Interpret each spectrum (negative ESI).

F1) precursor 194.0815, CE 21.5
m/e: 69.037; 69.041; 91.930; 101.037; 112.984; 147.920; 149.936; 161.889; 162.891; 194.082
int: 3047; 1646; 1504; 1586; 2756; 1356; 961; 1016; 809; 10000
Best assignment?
Likely inorganic or metal-containing ion. (p = 0.80) The spectrum may be mixed. Retention 2004 s.

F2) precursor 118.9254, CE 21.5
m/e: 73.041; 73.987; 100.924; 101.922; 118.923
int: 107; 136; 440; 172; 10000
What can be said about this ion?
Likely inorganic or metal-containing ion. (p = 0.65). Retention 2007 s.

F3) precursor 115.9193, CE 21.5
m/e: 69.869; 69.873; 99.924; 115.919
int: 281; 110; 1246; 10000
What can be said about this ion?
Likely inorganic or metal-containing ion. This scan alone may not settle the call. (p = 0.78). Retention 2008 s.

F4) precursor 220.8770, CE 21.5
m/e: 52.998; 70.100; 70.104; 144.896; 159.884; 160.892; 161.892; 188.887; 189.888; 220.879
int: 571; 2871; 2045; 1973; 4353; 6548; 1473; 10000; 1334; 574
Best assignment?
Likely inorganic or metal-containing ion. (p = 0.80). Retention 2009 s.

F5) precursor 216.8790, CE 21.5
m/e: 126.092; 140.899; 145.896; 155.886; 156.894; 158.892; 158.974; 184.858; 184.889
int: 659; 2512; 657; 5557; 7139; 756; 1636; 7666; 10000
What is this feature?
Likely inorganic or metal-containing ion. (p = 0.80). Retention 2007 s.

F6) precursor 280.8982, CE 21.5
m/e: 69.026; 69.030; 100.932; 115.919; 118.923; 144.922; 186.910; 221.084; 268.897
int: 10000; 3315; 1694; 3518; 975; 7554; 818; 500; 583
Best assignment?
Likely inorganic or metal-containing ion. (p = 0.80). Retention 2010 s.

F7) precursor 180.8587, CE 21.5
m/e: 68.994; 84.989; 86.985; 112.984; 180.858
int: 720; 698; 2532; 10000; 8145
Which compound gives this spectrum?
Likely inorganic or metal-containing ion. (p = 0.80) The spectrum may be mixed. Retention 2009 s.

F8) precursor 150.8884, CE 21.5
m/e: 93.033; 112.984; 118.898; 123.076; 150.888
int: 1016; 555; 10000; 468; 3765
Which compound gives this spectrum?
Likely inorganic or metal-containing ion. This scan alone may not settle the call. (p = 0.78). Retention 2008 s.

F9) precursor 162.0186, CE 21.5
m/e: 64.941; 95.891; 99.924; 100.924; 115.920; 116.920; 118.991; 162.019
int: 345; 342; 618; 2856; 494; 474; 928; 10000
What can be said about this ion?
Likely inorganic or metal-containing ion. (p = 0.80) The spectrum may be mixed. Retention 2012 s.

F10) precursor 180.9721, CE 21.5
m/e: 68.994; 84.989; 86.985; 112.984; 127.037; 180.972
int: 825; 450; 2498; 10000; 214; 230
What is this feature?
Likely inorganic or metal-containing ion. (p = 0.80). Retention 2005 s.

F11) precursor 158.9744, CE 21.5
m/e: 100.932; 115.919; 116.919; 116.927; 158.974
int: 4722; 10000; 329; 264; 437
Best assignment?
Likely inorganic or metal-containing ion. (p = 0.80). Retention 2003 s.

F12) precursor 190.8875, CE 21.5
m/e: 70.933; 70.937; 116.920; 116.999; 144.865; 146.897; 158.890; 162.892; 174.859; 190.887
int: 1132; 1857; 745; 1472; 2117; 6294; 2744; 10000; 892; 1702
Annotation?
Likely inorganic or metal-containing ion. (p = 0.80). Retention 2012 s.

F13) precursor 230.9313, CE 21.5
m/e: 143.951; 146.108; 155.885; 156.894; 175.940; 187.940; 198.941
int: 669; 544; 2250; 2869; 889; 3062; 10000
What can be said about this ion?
Likely inorganic or metal-containing ion. (p = 0.80). Retention 2008 s.

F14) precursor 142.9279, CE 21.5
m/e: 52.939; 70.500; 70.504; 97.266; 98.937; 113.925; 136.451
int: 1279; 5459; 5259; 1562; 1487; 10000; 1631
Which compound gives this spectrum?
Likely inorganic or metal-containing ion. This scan alone may not settle the call. (p = 0.78). Retention 2008 s.

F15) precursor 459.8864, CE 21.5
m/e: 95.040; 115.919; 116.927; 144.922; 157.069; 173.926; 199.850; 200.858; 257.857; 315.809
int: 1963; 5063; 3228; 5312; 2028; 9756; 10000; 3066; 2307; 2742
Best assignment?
Likely inorganic or metal-containing ion. (p = 0.80). Retention 2008 s.

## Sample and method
Sample origin: Solanum lycopersicum
Mass spectrometer: Thermo Q Exactive Plus Orbitrap
Preparation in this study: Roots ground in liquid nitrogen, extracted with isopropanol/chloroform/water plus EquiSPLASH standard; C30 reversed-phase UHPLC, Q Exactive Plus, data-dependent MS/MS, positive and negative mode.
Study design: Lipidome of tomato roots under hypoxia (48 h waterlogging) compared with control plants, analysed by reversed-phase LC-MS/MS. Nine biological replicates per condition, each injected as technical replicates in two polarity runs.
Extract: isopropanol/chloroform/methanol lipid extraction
Strain: Moneymaker
Treatment: hypoxia (48 h waterlogging)
Material: roots
Method: C30 reversed phase, negative mode
Dataset: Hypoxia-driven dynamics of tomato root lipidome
